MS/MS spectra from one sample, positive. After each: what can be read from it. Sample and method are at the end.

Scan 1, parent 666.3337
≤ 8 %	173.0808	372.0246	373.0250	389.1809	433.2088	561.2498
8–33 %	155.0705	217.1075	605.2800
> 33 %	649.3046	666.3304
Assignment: Likely formula C30H48O15 ([M+NH4]+, ion C30H52NO15+). Likely class: Carboxylic acids and derivatives. Estimated probability 0.74. Observed at 25 s.
Fragment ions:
  m/z 155.0705 C8H11O3+
  m/z 217.1075 C10H17O5+
  m/z 389.1809 C18H29O9+
  m/z 433.2088 C20H33O10+
  m/z 605.2800 C28H45O14+ (C2H7NO lost)
  m/z 649.3046 C30H49O15+ (NH3 lost)
  m/z 666.3304 C30H52NO15+ (precursor)
Candidates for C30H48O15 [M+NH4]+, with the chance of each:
  O=C1CCCCC(=O)OCCOCCOC(=O)CCCCC(=O)OCCOCCOC(=O)CCCCC(=O)OCCOCCO1 (in silico) (0.20)
  something else (0.80)

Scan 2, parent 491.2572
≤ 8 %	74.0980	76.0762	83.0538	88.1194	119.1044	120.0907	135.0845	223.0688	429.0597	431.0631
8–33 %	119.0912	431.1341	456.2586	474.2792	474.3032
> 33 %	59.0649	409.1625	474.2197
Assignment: Best ion formula, uncertain: C22H39N2O10+. This ion alone may not settle the call. Observed at 32 s.

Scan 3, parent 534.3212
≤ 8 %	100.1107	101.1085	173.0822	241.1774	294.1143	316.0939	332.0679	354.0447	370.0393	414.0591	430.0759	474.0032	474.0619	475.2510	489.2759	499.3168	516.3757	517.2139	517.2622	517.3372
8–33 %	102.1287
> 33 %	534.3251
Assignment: Small ions: 102.1287 C6H16N+, 101.1085 C5H13N2+. Formula: undetermined. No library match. Observed at 31 s.

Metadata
Organism or sample type: Homo sapiens
Study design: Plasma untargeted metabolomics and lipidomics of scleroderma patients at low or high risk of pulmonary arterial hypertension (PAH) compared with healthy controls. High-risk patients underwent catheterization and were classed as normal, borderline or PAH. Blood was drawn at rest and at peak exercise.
Sample metadata: method: reversed-phase LC-MS, positive mode, QTOF; clinical group: scleroderma with PAH; treatment: peak exercise; material: plasma
Dataset: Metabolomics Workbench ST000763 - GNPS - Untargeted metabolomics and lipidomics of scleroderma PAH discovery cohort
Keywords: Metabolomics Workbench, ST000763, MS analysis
